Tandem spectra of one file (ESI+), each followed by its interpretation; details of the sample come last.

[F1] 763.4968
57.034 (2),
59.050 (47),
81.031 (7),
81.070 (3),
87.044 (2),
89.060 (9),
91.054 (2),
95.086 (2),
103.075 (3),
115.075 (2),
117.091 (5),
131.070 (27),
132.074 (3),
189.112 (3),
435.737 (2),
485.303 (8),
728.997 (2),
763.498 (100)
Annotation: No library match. No formula scored well. Small ions: 117.091 C6H13O2+, 103.075 C5H11O2+, 91.054 C7H7+, 89.060 C4H9O2+, 87.044 C4H7O2+, 81.070 C6H9+, 59.050 C3H7O+. Commonly read as 89.060 (polyethylene glycol unit), though other structures fit. Retention time: 513 s.

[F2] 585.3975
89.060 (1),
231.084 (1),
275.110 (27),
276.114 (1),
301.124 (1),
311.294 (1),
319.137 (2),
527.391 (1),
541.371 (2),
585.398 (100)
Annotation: Tentatively CCCCCCCCCCCCCCCCCC(=O)OCCOCCOCCOCCOCCOCC(=O)O or a related isomer (C30H58O9, [M+Na]+). Class: Carboxylic acids and derivatives. Estimated probability 0.66. Retention time: 514 s.
Fragment ions: 231.084 = C8H16NaO6+; 275.110 = C10H20NaO7+; 585.398 = C30H58NaO9+ precursor
Possible structures for C30H58O9 [M+Na]+ (probability): 66% CCCCCCCCCCCCCCCCCC(=O)OCCOCCOCCOCCOCCOCC(=O)O; 34% not listed

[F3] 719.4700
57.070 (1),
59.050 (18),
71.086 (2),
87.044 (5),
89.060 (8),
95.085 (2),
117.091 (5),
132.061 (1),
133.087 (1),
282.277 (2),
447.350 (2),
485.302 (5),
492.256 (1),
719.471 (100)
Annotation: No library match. No formula scored well. Small ions: 95.085 C7H11+, 89.060 C4H9O2+, 87.044 C4H7O2+, 71.086 C5H11+, 59.050 C3H7O+, 57.070 C4H9+. Commonly read as 89.060 (polyethylene glycol unit), though other structures fit. Retention time: 515 s.

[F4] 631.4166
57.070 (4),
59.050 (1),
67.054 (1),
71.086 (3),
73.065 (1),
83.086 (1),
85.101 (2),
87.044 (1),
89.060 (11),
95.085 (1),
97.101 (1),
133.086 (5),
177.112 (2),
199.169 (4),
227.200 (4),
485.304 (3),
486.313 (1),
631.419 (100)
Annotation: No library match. Formula candidates: C32H59N2O10+, score 0.22. Small ions: 97.101 C7H13+, 95.085 C7H11+, 89.060 C4H9O2+, 87.044 C4H7O2+, 85.101 C6H13+, 83.086 C6H11+, 73.065 C4H9O+, 71.086 C5H11+, 67.054 C5H7+, 59.050 C3H7O+, 57.070 C4H9+. Commonly read as 89.060 (polyethylene glycol unit), though other structures fit. Retention time: 516 s.

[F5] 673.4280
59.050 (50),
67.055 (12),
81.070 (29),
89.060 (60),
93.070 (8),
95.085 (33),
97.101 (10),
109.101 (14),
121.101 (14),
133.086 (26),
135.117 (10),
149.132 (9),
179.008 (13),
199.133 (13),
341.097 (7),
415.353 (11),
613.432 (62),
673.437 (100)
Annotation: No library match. No formula scored well. Small ions: 149.132 C11H17+, 135.117 C10H15+, 121.101 C9H13+, 109.101 C8H13+, 97.101 C7H13+, 95.085 C7H11+, 93.070 C7H9+, 89.060 C4H9O2+, 81.070 C6H9+, 67.055 C5H7+, 59.050 C3H7O+. Commonly read as 89.060 (polyethylene glycol unit), though other structures fit. Retention time: 521 s.

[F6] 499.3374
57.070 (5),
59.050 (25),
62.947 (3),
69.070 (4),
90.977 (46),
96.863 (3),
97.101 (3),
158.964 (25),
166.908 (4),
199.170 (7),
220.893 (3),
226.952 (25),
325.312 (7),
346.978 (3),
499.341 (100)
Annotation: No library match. No formula scored well. Small ions: 97.101 C7H13+, 69.070 C5H9+, 59.050 C3H7O+, 57.070 C4H9+. Retention time: 521 s.

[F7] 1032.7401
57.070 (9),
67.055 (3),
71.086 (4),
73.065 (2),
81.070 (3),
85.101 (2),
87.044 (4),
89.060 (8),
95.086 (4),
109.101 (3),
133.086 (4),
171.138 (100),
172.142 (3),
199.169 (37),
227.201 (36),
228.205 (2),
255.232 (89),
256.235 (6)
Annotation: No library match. No formula scored well. Small ions: 171.138 C10H19O2+, 89.060 C4H9O2+, 57.070 C4H9+. Retention time: 526 s.

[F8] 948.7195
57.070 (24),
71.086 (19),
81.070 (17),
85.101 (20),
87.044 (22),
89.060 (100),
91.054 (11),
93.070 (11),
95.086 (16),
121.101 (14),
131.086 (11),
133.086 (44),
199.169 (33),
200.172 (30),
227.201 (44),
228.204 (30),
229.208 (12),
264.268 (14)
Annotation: C48H102NO16+; most likely C48H98O16 as [M+NH4]+. No structure assigned. A better scan would help confirm this. Estimated probability 0.83. Retention time: 528 s.
Fragment ions: 57.070 = C4H9+; 71.086 = C5H11+; 81.070 = C6H9+; 85.101 = C6H13+; 87.044 = C4H7O2+; 89.060 = C4H9O2+; 91.054 = C7H7+; 93.070 = C7H9+; 95.086 = C7H11+; 121.101 = C9H13+; 131.086 = C10H11+; 199.169 = C12H23O2+; 227.201 = C14H27O2+; 264.268 = C18H34N+
Possible structures for C48H98O16 [M+NH4]+ (probability): 39% CCCCCCCCCCCCCCCCCCOCCOCCOCCOCCOCCOCCOCCOCCOCCOCCOCCOCCOCCOCCOCCO; 61% not listed

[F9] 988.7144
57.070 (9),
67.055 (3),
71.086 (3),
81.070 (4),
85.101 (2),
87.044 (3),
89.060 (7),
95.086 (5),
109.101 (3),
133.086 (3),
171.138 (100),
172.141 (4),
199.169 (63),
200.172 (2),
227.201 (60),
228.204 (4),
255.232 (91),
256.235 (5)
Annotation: Tentative composition C50H102NO17+. Estimated probability 0.68. Retention time: 528 s.
Fragment ions: 57.070 = C4H9+; 89.060 = C4H9O2+; 95.086 = C7H11+; 171.138 = C10H19O2+; 199.169 = C12H23O2+; 227.201 = C14H27O2+; 255.232 = C16H31O2+
Possible structures for C50H98O17 [M+NH4]+ (probability): 17% CCCCCCCCCCCCCC(=O)OCCOCCOCCOCCOCCOCCOCCOCCOCCOCCOCCOCCOCCOCCOC(=O)CCCCCCC (in silico); 83% not listed

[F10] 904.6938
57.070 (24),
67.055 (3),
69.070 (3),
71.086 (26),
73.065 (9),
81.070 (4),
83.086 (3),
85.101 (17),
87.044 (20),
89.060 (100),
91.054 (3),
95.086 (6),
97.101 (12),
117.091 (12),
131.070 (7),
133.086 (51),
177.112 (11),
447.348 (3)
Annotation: Tentatively CCCCCCCCCCCCCCCCCCOCCOCCOCCOCCOCCOCCOCCOCCOCCOCCOCCOCCOCCOCCO or a related isomer (C46H94O15, [M+NH4]+). Estimated probability 0.65. Retention time: 529 s.
Fragment ions: 57.070 = C4H9+; 71.086 = C5H11+; 73.065 = C4H9O+; 85.101 = C6H13+; 87.044 = C4H7O2+; 89.060 = C4H9O2+; 95.086 = C7H11+; 97.101 = C7H13+; 117.091 = C6H13O2+; 131.070 = C6H11O3+; 177.112 = C8H17O4+
Possible structures for C46H94O15 [M+NH4]+ (probability): 65% CCCCCCCCCCCCCCCCCCOCCOCCOCCOCCOCCOCCOCCOCCOCCOCCOCCOCCOCCOCCO; 35% not listed

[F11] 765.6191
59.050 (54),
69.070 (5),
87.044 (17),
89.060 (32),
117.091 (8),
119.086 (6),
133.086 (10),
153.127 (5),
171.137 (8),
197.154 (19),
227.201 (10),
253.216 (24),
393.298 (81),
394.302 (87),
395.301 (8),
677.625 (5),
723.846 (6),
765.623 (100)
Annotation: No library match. No formula scored well. Small ions: 119.086 C9H11+, 117.091 C6H13O2+, 89.060 C4H9O2+, 87.044 C4H7O2+, 69.070 C5H9+, 59.050 C3H7O+. Commonly read as 89.060 (polyethylene glycol unit), though other structures fit. Retention time: 530 s.

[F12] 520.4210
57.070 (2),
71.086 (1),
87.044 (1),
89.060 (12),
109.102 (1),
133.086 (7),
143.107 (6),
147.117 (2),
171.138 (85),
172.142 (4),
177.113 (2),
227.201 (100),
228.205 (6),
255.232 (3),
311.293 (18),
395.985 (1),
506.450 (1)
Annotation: Tentatively CCCCCCCCCCCC(=O)OCCOCCOCCOCCOC(=O)CCCCCCC or a related isomer (C28H54O7, [M+NH4]+). Estimated probability 0.52. Retention time: 531 s.
Fragment ions: 143.107 = C8H15O2+; 171.138 = C10H19O2+; 227.201 = C14H27O2+; 311.293 = C20H39O2+
Possible structures for C28H54O7 [M+NH4]+ (probability): 35% CCCCCCCCCCCC(=O)OCCOCCOCCOCCOC(=O)CCCCCCC; 24% CCCCCCCCCCCC(=O)OCCOCCOCCOCCOC(=O)C(CC)CCCC; 41% not listed

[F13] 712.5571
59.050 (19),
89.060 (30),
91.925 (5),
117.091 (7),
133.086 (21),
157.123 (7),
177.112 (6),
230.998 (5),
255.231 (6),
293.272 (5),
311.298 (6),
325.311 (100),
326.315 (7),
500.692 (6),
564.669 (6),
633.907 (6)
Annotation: Tentative composition C37H78NO11+. Estimated probability 0.69. Retention time: 532 s.
Fragment ions: 59.050 = C3H7O+; 117.091 = C6H13O2+; 157.123 = C9H17O2+; 230.998 = C4H7O11+; 255.231 = C16H31O2+; 325.311 = C21H41O2+
Possible structures for C37H74O11 [M+NH4]+ (probability): 44% CCCCCCCCCCCCCCCCCCC(=O)OCCOCCOCCOCCOCCOCCOCCOCCOCCO; 56% not listed

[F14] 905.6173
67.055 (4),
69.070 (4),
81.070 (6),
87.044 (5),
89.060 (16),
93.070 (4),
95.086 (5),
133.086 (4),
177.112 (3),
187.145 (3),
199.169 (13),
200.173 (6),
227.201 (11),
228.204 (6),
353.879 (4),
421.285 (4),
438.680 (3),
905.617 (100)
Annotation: C46H90NaO15+; most likely C46H90O15 as [M+Na]+. No structure assigned. This ion alone may not settle the call. Estimated probability 0.90. Retention time: 532 s.
Fragment ions: 67.055 = C5H7+; 69.070 = C5H9+; 81.070 = C6H9+; 87.044 = C4H7O2+; 89.060 = C4H9O2+; 93.070 = C7H9+; 95.086 = C7H11+; 177.112 = C8H17O4+; 199.169 = C12H23O2+; 227.201 = C14H27O2+; 905.617 = C46H90NaO15+ precursor

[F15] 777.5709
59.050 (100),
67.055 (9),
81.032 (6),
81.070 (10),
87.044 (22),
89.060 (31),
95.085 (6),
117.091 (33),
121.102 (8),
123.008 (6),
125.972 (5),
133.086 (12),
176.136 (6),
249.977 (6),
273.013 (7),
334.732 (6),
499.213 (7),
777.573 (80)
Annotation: C40H82NaO12+; most likely C40H82O12 as [M+Na]+. No structure assigned. Class: Organooxygen compounds. This ion alone may not settle the call. Estimated probability 0.83. Retention time: 533 s.
Fragment ions: 59.050 = C3H7O+; 67.055 = C5H7+; 81.032 = C3H6NaO+; 81.070 = C6H9+; 87.044 = C4H7O2+; 89.060 = C4H9O2+; 95.085 = C7H11+; 117.091 = C6H13O2+; 121.102 = C9H13+; 777.573 = C40H82NaO12+ precursor

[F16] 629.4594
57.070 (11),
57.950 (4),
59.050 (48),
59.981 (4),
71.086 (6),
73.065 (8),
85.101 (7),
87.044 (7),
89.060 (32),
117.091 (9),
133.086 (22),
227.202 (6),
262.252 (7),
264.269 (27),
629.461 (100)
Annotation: Tentatively CCCCCCCCCCCCCCCCCC(=O)OCCOCCOCCOCCOCCOCCOCCOC or a related isomer (C33H66O9, [M+Na]+). Class: Fatty Acyls. This ion alone may not settle the call. Estimated probability 0.64. Retention time: 534 s.
Fragment ions: 57.070 = C4H9+; 59.050 = C3H7O+; 71.086 = C5H11+; 73.065 = C4H9O+; 85.101 = C6H13+; 87.044 = C4H7O2+; 117.091 = C6H13O2+; 629.461 = C33H66NaO9+ precursor

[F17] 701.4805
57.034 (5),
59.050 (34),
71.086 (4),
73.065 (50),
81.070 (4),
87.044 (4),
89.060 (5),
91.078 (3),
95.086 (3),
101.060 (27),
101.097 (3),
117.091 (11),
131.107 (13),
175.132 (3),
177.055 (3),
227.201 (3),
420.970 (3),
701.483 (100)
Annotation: C36H70NaO11+; most likely C36H70O11 as [M+Na]+. No structure assigned. This ion alone may not settle the call. Estimated probability 0.85. Retention time: 536 s.
Fragment ions: 57.034 = C3H5O+; 59.050 = C3H7O+; 71.086 = C5H11+; 73.065 = C4H9O+; 81.070 = C6H9+; 87.044 = C4H7O2+; 89.060 = C4H9O2+; 95.086 = C7H11+; 101.060 = C5H9O2+; 101.097 = C6H13O+; 117.091 = C6H13O2+; 131.107 = C7H15O2+; 175.132 = C9H19O3+; 177.055 = C10H9O3+; 227.201 = C14H27O2+; 701.483 = C36H70NaO11+ precursor

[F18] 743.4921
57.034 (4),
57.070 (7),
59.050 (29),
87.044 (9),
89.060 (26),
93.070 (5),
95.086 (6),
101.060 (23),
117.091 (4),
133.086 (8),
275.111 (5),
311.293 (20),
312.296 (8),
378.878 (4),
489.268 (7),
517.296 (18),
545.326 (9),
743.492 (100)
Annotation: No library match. No formula scored well. Small ions: 95.086 C7H11+, 93.070 C7H9+, 89.060 C4H9O2+, 87.044 C4H7O2+, 59.050 C3H7O+, 57.070 C4H9+, 57.034 C3H5O+. Commonly read as 89.060 (polyethylene glycol unit), though other structures fit. Retention time: 536 s.

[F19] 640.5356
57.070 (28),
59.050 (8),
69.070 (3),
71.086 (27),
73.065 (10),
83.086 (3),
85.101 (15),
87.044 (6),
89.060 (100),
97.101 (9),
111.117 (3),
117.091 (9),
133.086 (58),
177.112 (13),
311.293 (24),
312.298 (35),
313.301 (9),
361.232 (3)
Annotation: Tentatively CCCCCCCCCCCCCCCCCCOCCOCCOCCOCCOCCOCCOCCOCCO or a related isomer (C34H70O9, [M+NH4]+). Class: Organooxygen compounds. Estimated probability 0.53. Retention time: 538 s.
Fragment ions: 57.070 = C4H9+; 59.050 = C3H7O+; 71.086 = C5H11+; 73.065 = C4H9O+; 85.101 = C6H13+; 87.044 = C4H7O2+; 97.101 = C7H13+; 117.091 = C6H13O2+; 311.293 = C20H39O2+
Possible structures for C34H70O9 [M+NH4]+ (probability): 53% CCCCCCCCCCCCCCCCCCOCCOCCOCCOCCOCCOCCOCCOCCO; 47% not listed

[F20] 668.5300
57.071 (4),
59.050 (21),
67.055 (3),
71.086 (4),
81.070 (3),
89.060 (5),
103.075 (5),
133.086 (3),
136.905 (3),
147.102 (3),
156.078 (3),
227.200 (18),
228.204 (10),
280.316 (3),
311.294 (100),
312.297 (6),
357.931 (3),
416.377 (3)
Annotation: Tentatively CCCCCCCCCCCCCCCCCC(=O)OCCOCCOCCOCCOCCOCCOCCOCCOC or a related isomer (C35H70O10, [M+NH4]+). Estimated probability 0.68. Retention time: 538 s.
Fragment ions: 59.050 = C3H7O+; 71.086 = C5H11+; 103.075 = C5H11O2+; 227.200 = C14H27O2+; 311.294 = C20H39O2+
Possible structures for C35H70O10 [M+NH4]+ (probability): 68% CCCCCCCCCCCCCCCCCC(=O)OCCOCCOCCOCCOCCOCCOCCOCCOC; 32% not listed

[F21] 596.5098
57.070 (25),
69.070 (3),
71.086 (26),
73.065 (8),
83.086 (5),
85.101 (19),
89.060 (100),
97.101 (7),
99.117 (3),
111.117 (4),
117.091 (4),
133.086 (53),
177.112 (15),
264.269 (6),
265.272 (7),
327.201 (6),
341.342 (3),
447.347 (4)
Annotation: Tentatively CCCCCCCCCCCCCCCCCCOCCOCCOCCOCCOCCOCCOCCO or a related isomer (C32H66O8, [M+NH4]+). Class: Organooxygen compounds. Estimated probability 0.51. Retention time: 539 s.
Fragment ions: 57.070 = C4H9+; 71.086 = C5H11+; 73.065 = C4H9O+; 83.086 = C6H11+; 85.101 = C6H13+; 97.101 = C7H13+; 111.117 = C8H15+; 117.091 = C6H13O2+; 264.269 = C18H34N+; 327.201 = C14H31O8+
Possible structures for C32H66O8 [M+NH4]+ (probability): 51% CCCCCCCCCCCCCCCCCCOCCOCCOCCOCCOCCOCCOCCO; 49% not listed

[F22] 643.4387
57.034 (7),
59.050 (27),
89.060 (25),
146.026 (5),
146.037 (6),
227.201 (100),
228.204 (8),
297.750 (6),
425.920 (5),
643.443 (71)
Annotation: Tentative composition C33H64NaO10+. This ion alone may not settle the call. Estimated probability 0.72. Retention time: 539 s.
Fragment ions: 57.034 = C3H5O+; 59.050 = C3H7O+; 89.060 = C4H9O2+; 227.201 = C14H27O2+; 643.443 = C33H64NaO10+ precursor

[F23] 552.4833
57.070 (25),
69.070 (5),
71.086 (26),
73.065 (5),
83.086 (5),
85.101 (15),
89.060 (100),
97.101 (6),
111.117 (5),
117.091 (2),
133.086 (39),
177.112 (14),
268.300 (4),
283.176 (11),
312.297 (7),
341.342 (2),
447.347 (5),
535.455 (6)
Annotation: Tentatively CCCCCCCCCCCCCCCCCCOCCOCCOCCOCCOCCOCCO or a related isomer (C30H62O7, [M+NH4]+). Class: Organooxygen compounds. Estimated probability 0.67. Retention time: 540 s.
Fragment ions: 57.070 = C4H9+; 69.070 = C5H9+; 71.086 = C5H11+; 73.065 = C4H9O+; 83.086 = C6H11+; 85.101 = C6H13+; 97.101 = C7H13+; 111.117 = C8H15+; 268.300 = C18H38N+; 283.176 = C12H27O7+; 535.455 = C30H63O7+
Possible structures for C30H62O7 [M+NH4]+ (probability): 67% CCCCCCCCCCCCCCCCCCOCCOCCOCCOCCOCCOCCO; 33% not listed

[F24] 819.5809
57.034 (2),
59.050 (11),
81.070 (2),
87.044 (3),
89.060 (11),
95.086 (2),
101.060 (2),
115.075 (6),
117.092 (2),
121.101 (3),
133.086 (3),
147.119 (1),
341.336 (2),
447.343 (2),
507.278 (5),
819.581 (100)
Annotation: Tentative composition C42H84NaO13+. This ion alone may not settle the call. Estimated probability 0.73. Retention time: 542 s.
Fragment ions: 57.034 = C3H5O+; 59.050 = C3H7O+; 81.070 = C6H9+; 87.044 = C4H7O2+; 89.060 = C4H9O2+; 95.086 = C7H11+; 101.060 = C5H9O2+; 115.075 = C6H11O2+; 117.092 = C6H13O2+; 121.101 = C9H13+; 507.278 = C22H44NaO11+; 819.581 = C42H84NaO13+ precursor

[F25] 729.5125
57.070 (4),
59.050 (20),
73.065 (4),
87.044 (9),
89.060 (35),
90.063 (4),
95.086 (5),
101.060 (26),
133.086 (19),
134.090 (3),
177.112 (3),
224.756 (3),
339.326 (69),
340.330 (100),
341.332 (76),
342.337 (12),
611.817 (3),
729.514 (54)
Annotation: Composition C38H74NaO11+; not identified further. This ion alone may not settle the call. Retention time: 545 s.

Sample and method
Sample origin: Homo sapiens
Acquired on: Q Exactive
Study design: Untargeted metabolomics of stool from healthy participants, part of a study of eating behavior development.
Clinical group: healthy
Extract: ethanol-water (9:1)
Method: C18 RP-UHPLC, Q Exactive, positive mode
Material: stool
Data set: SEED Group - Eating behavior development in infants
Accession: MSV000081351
